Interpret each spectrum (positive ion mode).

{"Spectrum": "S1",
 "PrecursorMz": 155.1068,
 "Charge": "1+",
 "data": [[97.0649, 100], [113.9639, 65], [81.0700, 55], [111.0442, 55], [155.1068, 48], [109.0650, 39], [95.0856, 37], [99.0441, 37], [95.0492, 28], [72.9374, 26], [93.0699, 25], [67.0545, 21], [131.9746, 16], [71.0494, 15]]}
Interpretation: Likely formula C9H14O2 ([M+H]+, ion C9H15O2+). RT = 1.5 min.
Assigned peaks: 67.0545: C5H7+ (loss of C4H8O2); 71.0494: C4H7O+ (loss of C5H8O); 81.0700: C6H9+ (loss of C3H6O2); 93.0699: C7H9+ (loss of C2H6O2); 95.0492: C6H7O+ (loss of C3H8O); 95.0856: C7H11+ (loss of C2H4O2); 97.0649: C6H9O+ (loss of C3H6O); 99.0441: C5H7O2+ (loss of C4H8); 109.0650: C7H9O+ (loss of C2H6O); 111.0442: C6H7O2+ (loss of C3H8); 155.1068: C9H15O2+ precursor

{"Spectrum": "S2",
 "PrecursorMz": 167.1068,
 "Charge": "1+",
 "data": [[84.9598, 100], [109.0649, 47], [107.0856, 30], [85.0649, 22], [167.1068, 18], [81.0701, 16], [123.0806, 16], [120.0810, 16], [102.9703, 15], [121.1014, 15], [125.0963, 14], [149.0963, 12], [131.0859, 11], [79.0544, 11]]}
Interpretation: Neutral losses: H2O to 149.0963, C2H2O to 125.0963, CH2O2 to 121.1014, C2H4O2 to 107.0856. Fragments with one fitting formula: 149.0963 C10H13O+, 125.0963 C8H13O+, 123.0806 C8H11O+, 121.1014 C9H13+, 120.0810 C8H10N+, 109.0649 C7H9O+, 107.0856 C8H11+, 85.0649 C5H9O+, 81.0701 C6H9+, 79.0544 C6H7+. RT = 1.5 min

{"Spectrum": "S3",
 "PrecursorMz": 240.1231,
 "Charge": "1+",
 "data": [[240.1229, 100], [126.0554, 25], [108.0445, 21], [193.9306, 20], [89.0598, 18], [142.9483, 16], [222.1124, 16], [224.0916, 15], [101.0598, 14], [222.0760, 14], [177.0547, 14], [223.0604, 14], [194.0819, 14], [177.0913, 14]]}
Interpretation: Likely formula C12H17NO4 ([M+H]+, ion C12H18NO4+). RT = 1.6 min.
Assigned peaks: 89.0598: C4H9O2+ (loss of C8H9NO2); 101.0598: C5H9O2+ (loss of C7H9NO2); 108.0445: C6H6NO+ (loss of C6H12O3); 126.0554: C6H8NO2+ (loss of C6H10O2); 177.0547: C10H9O3+ (loss of C2H9NO); 177.0913: C11H13O2+ (loss of CH5NO2); 194.0819: C10H12NO3+ (loss of C2H6O); 222.1124: C12H16NO3+ (loss of H2O); 224.0916: C11H14NO4+ (loss of CH4); 240.1229: C12H18NO4+ precursor

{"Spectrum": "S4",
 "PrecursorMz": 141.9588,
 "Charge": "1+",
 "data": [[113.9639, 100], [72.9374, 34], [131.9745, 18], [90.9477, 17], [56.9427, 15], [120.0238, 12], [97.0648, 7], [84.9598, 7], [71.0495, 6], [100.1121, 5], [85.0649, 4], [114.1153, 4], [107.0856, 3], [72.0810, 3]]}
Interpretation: Reads as inorganic or metal-containing ion. RT = 1.6 min

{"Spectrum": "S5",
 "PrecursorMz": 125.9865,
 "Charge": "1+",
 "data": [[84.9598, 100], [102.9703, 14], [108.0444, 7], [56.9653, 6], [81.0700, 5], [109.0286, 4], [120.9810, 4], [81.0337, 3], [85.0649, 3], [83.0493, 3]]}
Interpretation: Reads as calcium adduct ion (CaC3H4NO2+). RT = 1.5 min

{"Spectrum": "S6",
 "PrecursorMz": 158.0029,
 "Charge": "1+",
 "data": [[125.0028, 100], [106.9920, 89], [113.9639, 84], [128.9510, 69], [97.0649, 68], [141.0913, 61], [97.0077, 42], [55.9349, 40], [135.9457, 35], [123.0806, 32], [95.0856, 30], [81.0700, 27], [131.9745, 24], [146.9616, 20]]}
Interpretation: Reads as iron adduct ion (FeC5H10O2+). RT = 1.6 min

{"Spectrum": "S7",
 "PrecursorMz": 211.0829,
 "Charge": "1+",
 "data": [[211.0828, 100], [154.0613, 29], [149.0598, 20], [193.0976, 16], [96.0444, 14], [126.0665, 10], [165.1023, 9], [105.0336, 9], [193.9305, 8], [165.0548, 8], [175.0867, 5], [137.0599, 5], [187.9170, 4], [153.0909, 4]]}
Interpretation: Composition C8H11N4O3+; not identified further. This scan alone may not settle the call. RT = 1.5 min

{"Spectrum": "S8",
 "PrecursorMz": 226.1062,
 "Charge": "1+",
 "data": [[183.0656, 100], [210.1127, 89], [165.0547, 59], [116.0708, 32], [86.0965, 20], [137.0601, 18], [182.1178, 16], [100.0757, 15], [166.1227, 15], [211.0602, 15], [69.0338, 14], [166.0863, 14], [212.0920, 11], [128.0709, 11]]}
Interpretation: Neutral losses: C2H4O2 to 166.0863. Fragments with one fitting formula: 166.1227 C10H16NO+, 137.0601 C8H9O2+, 128.0709 C6H10NO2+, 116.0708 C5H10NO2+, 100.0757 C5H10NO+, 86.0965 C5H12N+, 69.0338 C4H5O+. RT = 1.6 min

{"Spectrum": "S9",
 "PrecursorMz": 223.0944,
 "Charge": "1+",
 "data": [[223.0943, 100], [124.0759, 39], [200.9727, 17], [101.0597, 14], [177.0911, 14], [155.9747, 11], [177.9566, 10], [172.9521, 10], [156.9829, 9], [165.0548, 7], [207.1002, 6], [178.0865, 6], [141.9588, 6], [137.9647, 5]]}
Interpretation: Ion formula probably C10H16NaO4+. This scan alone may not settle the call. RT = 1.6 min

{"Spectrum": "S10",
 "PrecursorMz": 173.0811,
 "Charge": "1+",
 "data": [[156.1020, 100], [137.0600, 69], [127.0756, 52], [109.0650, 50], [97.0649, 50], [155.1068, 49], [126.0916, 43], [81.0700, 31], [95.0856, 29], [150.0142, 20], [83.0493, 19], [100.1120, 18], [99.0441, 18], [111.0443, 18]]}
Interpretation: Likely formula C8H12O4 ([M+H]+, ion C8H13O4+). RT = 1.6 min.
Assigned peaks: 81.0700: C6H9+ (loss of C2H4O4); 83.0493: C5H7O+ (loss of C3H6O3); 95.0856: C7H11+ (loss of CH2O4); 97.0649: C6H9O+ (loss of C2H4O3); 99.0441: C5H7O2+ (loss of C3H6O2); 109.0650: C7H9O+ (loss of CH2O2 + H2O); 111.0443: C6H7O2+ (loss of C2H6O2); 127.0756: C7H11O2+ (loss of CH2O2); 137.0600: C8H9O2+ (loss of 2 H2O)

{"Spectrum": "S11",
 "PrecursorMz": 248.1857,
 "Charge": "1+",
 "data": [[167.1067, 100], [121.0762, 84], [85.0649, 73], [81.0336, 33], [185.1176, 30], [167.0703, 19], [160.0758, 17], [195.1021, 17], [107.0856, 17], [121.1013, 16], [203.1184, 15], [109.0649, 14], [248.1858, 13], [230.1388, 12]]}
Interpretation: Likely formula C12H22O4 ([M+NH4]+, ion C12H26NO4+). RT = 1.5 min.
Assigned peaks: 81.0336: C5H5O+ (loss of C7H21NO3); 85.0649: C5H9O+ (loss of C7H17NO3); 107.0856: C8H11+ (loss of C4H15NO4); 109.0649: C7H9O+ (loss of C5H17NO3); 121.1013: C9H13+ (loss of C3H13NO4); 167.1067: C10H15O2+ (loss of C2H11NO2); 185.1176: C10H17O3+ (loss of C2H9NO); 248.1858: C12H26NO4+ precursor

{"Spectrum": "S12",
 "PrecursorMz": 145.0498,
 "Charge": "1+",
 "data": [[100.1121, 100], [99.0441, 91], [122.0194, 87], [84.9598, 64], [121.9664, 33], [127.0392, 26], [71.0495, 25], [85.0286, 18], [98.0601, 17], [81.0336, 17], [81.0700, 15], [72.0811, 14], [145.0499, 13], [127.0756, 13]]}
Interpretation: Composition C6H9O4+; not identified further. Some main peaks are unassigned, so the spectrum may be mixed. RT = 1.6 min

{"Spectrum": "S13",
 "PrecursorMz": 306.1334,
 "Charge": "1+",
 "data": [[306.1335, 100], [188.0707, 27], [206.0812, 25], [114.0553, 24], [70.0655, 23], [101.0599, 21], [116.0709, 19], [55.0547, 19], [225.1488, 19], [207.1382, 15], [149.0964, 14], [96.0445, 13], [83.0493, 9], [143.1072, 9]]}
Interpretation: Ion formula probably C16H20NO5+. This scan alone may not settle the call. RT = 1.7 min.
Assigned peaks: 55.0547: C4H7+; 70.0655: C4H8N+; 83.0493: C5H7O+; 96.0445: C5H6NO+; 101.0599: C5H9O2+; 114.0553: C5H8NO2+ (loss of C11H12O3); 116.0709: C5H10NO2+ (loss of C11H10O3); 143.1072: C8H15O2+ (loss of C8H5NO3); 149.0964: C10H13O+ (loss of C6H7NO4); 188.0707: C11H10NO2+ (loss of C5H10O3); 206.0812: C11H12NO3+ (loss of C5H8O2); 207.1382: C13H19O2+ (loss of C3HNO3); 306.1335: C16H20NO5+ precursor

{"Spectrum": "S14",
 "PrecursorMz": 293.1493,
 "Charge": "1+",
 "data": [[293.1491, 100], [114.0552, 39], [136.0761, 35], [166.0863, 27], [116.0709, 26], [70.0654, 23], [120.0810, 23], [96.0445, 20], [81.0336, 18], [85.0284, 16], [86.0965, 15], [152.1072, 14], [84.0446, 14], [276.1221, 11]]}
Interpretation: Likely formula C15H20N2O4 ([M+H]+, ion C15H21N2O4+). This scan alone may not settle the call. RT = 1.6 min.
Assigned peaks: 70.0654: C4H8N+; 81.0336: C5H5O+; 84.0446: C4H6NO+; 85.0284: C4H5O2+; 86.0965: C5H12N+; 96.0445: C5H6NO+ (loss of C10H15NO3); 114.0552: C5H8NO2+ (loss of C10H13NO2); 116.0709: C5H10NO2+ (loss of C10H11NO2); 120.0810: C8H10N+ (loss of C7H11NO4); 136.0761: C8H10NO+ (loss of C7H11NO3); 152.1072: C9H14NO+ (loss of C6H7NO3); 166.0863: C9H12NO2+ (loss of C6H9NO2); 293.1491: C15H21N2O4+ precursor

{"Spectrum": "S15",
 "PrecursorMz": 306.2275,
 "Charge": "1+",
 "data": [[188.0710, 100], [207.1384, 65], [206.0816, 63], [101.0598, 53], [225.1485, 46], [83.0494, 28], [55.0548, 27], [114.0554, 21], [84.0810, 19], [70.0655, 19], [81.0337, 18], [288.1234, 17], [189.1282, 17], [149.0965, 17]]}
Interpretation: Ion formula probably C15H32NO5+. This scan alone may not settle the call. RT = 1.6 min.
Assigned peaks: 55.0548: C4H7+; 81.0337: C5H5O+; 83.0494: C5H7O+; 101.0598: C5H9O2+; 149.0965: C10H13O+ (loss of C5H19NO4); 189.1282: C13H17O+ (loss of C2H15NO4); 207.1384: C13H19O2+ (loss of C2H13NO3); 225.1485: C13H21O3+ (loss of C2H11NO2)

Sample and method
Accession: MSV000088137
